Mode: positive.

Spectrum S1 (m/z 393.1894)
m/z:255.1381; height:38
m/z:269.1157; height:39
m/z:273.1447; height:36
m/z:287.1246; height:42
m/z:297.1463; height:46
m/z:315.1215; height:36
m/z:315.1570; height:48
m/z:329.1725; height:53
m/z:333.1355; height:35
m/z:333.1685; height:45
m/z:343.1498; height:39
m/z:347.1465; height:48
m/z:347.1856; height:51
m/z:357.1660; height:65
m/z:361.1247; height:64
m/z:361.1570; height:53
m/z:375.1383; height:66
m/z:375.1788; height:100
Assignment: Mass differences fit H2O to 375.1788, C2H6O to 347.1465, C2H4O2 to 333.1685, CH2O2 + H2O to 329.1725. Formula: undetermined. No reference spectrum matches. RT 6.1 min.

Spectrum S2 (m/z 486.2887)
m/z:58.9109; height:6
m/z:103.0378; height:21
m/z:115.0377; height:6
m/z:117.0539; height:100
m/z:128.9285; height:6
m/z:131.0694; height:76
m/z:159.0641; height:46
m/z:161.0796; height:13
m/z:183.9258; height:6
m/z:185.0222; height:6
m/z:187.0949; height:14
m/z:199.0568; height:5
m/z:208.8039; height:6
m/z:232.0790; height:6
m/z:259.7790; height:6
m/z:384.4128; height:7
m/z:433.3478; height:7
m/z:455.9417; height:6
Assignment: Small ions: 159.0641 C7H11O4+, 131.0694 C6H11O3+, 117.0539 C5H9O3+, 115.0377 C5H7O3+, 103.0378 C4H7O3+. Formula: undetermined. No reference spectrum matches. RT 5.4 min.

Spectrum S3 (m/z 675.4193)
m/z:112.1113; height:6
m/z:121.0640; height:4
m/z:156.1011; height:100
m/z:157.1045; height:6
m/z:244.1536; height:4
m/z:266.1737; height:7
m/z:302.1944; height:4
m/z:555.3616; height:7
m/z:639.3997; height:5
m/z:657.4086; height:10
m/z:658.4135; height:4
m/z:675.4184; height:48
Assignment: Mass differences fit H2O to 657.4086. Formula candidates: C37H59N2O9+ (81% of fragment height). Top candidate: [M+H]+ of C37H58N2O9. If C37H59N2O9+: fragment formulas: 657.4086 C37H57N2O8+, 156.1011 C8H14NO2+. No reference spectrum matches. RT 6.2 min.

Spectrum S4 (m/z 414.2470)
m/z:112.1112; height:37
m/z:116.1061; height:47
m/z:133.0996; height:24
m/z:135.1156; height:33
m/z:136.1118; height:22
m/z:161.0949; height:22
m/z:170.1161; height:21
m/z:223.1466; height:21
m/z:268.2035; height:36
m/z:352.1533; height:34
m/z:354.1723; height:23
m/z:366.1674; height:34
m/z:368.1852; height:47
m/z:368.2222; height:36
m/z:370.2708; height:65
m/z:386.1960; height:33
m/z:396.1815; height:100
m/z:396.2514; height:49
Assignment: Tentative composition C21H36NO7+. A better scan would help confirm this. RT 6.2 min.

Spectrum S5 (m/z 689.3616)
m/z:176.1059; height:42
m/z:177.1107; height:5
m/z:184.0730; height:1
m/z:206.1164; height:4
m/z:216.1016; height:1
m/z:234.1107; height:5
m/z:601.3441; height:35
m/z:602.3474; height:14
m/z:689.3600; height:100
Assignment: Formula candidates: C36H53N2O11+ (72% of fragment height). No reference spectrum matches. RT 5.5 min.

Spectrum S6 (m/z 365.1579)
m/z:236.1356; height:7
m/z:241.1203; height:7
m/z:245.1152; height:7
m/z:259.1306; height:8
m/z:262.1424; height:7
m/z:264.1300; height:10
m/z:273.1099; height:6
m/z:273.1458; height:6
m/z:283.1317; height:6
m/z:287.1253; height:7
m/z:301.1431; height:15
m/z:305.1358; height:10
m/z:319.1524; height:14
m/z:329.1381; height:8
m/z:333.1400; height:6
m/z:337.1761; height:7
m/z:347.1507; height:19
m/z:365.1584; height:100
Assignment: Mass differences fit CH2O2 to 319.1524, C2H4O2 to 305.1358. Tentative composition C19H25O7+. A better scan would help confirm this. RT 5.2 min.

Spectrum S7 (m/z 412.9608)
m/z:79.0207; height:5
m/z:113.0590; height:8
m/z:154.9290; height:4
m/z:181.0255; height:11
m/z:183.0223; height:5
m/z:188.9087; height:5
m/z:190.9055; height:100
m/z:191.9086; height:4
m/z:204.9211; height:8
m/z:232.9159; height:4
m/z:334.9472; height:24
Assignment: Likely inorganic or metal-containing ion. Confidence 0.80. RT 5.7 min.

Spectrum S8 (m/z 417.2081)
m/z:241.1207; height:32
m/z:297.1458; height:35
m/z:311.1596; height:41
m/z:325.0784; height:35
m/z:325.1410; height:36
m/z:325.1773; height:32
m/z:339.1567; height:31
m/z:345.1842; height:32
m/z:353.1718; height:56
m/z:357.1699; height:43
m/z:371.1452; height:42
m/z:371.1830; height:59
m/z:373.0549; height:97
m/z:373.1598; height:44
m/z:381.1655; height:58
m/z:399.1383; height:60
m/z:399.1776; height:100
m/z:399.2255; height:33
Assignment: Formula: undetermined. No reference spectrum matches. RT 5.6 min.

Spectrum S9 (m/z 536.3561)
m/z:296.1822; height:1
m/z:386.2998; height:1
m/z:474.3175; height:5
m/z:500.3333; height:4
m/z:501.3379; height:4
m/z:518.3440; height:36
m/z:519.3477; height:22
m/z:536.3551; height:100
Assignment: Mass differences fit H2O to 518.3440, 2 H2O to 500.3333. Tentative composition C30H50NO7+. Confidence 0.83. RT 5.7 min.

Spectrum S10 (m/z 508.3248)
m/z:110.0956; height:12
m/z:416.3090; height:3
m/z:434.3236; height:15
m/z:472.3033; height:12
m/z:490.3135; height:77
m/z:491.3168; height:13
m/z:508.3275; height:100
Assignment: Mass differences fit H2O to 490.3135, 2 H2O to 472.3033, C2H2O3 to 434.3236. Formula candidates: C28H46NO7+ (57% of fragment height). Top candidate: [M+H]+ of C28H45NO7. If C28H46NO7+: assigned ions: 490.3135 C28H44NO6+, 472.3033 C28H42NO5+, 434.3236 C26H44NO4+. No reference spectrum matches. RT 5.4 min.

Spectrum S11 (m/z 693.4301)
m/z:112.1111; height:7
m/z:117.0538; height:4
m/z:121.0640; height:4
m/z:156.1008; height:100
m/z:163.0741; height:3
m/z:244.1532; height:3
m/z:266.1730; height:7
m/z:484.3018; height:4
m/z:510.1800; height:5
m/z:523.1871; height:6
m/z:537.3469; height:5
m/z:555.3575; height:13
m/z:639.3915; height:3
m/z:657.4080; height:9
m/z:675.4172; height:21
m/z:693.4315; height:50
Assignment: Mass differences fit H2O to 675.4172. Small ions: 156.1008 C8H14NO2+, 112.1111 C7H14N+. Formula: undetermined. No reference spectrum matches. RT 5.7 min.

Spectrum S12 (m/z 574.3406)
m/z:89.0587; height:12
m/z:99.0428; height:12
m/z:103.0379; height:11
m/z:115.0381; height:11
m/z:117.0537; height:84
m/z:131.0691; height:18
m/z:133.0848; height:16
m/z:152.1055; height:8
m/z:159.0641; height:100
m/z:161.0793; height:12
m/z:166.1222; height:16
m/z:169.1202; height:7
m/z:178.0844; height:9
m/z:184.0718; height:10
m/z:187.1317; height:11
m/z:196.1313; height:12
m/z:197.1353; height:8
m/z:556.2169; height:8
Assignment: Peaks explained: 166.1222 C10H16NO+, 161.0793 C7H13O4+, 159.0641 C7H11O4+, 133.0848 C6H13O3+, 131.0691 C6H11O3+, 117.0537 C5H9O3+. Tentative composition C25H52NO13+. Class: Carboxylic acids and derivatives. Confidence 0.60. RT 5.7 min.
Candidates, with the chance of each: 0.20 NCCOCCOCCOCCOCCOCCOCCOCCOCCOCCOCCOCCC(=O)O as [M+H]+; 0.04 CC(C)(C)OC(=O)COCCOCCOCCOCCOCCOCCOCCOCCOCCC(=O)O as [M+NH4]+; 0.04 COC(=O)COCCOCCOCCOCCOCCOCCOCCOCCOCCOCCOCCN as [M+H]+; 0.72 something else

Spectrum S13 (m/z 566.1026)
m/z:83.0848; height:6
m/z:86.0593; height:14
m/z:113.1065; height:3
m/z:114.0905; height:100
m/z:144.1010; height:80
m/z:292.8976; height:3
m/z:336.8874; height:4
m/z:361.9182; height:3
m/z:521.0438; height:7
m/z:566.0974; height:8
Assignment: Small ions: 144.1010 C7H14NO2+, 114.0905 C6H12NO+, 86.0593 C4H8NO+, 83.0848 C6H11+. Formula: undetermined. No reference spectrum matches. RT 5.5 min.

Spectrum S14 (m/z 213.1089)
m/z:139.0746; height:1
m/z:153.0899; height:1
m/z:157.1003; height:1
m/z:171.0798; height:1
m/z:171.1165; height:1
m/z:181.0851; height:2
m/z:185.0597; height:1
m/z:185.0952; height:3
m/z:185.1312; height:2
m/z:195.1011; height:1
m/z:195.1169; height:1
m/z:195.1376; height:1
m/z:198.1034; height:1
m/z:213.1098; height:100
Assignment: Composition C9H18NaO4+; not identified further. This ion alone may not settle the call. RT 6.1 min.

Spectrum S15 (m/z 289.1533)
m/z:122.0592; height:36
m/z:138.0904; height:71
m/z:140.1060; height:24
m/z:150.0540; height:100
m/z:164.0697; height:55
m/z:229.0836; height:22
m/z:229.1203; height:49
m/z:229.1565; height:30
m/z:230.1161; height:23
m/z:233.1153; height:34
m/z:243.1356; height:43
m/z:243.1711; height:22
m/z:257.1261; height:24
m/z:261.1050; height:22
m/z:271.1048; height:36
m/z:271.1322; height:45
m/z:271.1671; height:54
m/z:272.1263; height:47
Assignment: Mass differences fit NH3 to 272.1263, CH4O to 257.1261. Tentative composition C16H21N2O3+. Confidence 0.63. RT 6.0 min.

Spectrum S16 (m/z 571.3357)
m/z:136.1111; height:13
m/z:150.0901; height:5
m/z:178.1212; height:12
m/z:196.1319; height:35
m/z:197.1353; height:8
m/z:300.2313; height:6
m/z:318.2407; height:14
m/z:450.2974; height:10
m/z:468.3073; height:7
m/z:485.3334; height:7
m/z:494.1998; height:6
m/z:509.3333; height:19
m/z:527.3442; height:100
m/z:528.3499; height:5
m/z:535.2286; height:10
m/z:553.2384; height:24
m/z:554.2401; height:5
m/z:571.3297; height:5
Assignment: Mass differences fit CO2 to 527.3442. Small ions: 150.0901 C9H12NO+, 136.1111 C9H14N+. Formula candidates: C32H47N2O7+ (74% of fragment height). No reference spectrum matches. RT 5.8 min.

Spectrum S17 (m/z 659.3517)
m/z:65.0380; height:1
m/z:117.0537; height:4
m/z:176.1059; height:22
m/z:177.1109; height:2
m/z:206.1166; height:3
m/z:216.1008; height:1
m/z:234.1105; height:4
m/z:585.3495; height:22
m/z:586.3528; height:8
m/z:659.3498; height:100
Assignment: Mass differences fit C2H2O3 to 585.3495. Small ions: 117.0537 C5H9O3+. Formula candidates: C36H55N2O5S2+ (100% of fragment height). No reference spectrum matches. RT 5.2 min.

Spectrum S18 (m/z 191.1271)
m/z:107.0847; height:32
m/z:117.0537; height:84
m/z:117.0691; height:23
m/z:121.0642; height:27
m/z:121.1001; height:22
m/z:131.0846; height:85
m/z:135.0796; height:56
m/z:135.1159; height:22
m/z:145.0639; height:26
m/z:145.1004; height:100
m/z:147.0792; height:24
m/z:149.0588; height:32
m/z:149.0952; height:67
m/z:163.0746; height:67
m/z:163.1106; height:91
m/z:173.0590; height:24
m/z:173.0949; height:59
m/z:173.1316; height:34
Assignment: Composition C9H19O4+; not identified further. A better scan would help confirm this. RT 6.1 min.

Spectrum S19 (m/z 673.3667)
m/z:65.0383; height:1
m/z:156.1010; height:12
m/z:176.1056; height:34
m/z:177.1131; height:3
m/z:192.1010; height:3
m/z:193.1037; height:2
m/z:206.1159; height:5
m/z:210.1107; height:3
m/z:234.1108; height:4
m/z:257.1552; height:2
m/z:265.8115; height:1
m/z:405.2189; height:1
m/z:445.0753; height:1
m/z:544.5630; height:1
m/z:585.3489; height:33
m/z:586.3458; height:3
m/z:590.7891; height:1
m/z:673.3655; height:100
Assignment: Small ions: 156.1010 C8H14NO2+. Formula candidates: C36H53N2O10+ (78% of fragment height). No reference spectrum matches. RT 5.9 min.

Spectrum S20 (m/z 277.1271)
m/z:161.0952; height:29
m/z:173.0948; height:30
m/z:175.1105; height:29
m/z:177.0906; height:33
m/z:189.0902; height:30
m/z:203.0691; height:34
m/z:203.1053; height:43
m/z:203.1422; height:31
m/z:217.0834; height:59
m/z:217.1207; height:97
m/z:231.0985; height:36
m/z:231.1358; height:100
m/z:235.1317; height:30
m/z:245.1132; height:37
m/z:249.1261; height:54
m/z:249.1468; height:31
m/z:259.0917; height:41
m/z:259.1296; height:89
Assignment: Tentative composition C12H21O7+. A better scan would help confirm this. RT 6.1 min.

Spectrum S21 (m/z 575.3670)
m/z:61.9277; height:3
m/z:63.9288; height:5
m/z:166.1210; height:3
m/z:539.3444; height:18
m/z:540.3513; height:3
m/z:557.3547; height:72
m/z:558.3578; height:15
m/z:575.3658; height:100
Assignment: Mass differences fit H2O to 557.3547, 2 H2O to 539.3444. Assigned ions: 557.3547 C32H49N2O6+, 539.3444 C32H47N2O5+. Tentative composition C32H51N2O7+. Confidence 0.63. RT 5.8 min.

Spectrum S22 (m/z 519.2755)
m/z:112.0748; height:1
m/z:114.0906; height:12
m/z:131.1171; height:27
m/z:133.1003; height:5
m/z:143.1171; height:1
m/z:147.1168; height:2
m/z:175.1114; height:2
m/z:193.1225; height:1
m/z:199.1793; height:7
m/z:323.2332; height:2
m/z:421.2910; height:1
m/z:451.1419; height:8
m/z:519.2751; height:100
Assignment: Tentative composition C23H44NaO11+. This ion alone may not settle the call. RT 5.9 min.

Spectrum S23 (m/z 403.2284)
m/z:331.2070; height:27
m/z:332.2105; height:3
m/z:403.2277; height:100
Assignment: Tentative composition C18H36NaO8+. Confidence 0.52. RT 5.8 min.

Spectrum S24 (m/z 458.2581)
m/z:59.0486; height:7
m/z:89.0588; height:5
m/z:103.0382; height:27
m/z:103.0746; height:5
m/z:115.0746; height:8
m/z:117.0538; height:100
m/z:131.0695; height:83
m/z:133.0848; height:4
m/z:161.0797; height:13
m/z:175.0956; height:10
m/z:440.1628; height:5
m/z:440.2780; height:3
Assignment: Peaks explained: 131.0695 C6H11O3+, 117.0538 C5H9O3+. Tentatively COC(=O)CCOCCOCCOCCOCCOCCOCCOCC(=O)OC or a related isomer (C19H36O11, [M+NH4]+). Class: Carboxylic acids and derivatives. Confidence 0.50. RT 5.4 min.
Candidates, with the chance of each: 0.11 NOCCOCCOCCOCCOCCOCCOCCOCCOCCC(=O)O as [M+H]+; 0.04 COC(=O)CCOCCOCCOCCOCCOCCOCCOCC(=O)OC as [M+NH4]+; 0.85 something else

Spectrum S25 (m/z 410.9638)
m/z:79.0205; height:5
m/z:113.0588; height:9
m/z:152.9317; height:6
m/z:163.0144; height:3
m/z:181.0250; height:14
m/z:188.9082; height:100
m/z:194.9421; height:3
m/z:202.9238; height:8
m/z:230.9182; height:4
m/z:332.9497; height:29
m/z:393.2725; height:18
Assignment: Likely inorganic or metal-containing ion. Confidence 0.80. RT 5.7 min.

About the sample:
Source given for the study: environmental samples
MS platform: LTQ Orbitrap Elite
Study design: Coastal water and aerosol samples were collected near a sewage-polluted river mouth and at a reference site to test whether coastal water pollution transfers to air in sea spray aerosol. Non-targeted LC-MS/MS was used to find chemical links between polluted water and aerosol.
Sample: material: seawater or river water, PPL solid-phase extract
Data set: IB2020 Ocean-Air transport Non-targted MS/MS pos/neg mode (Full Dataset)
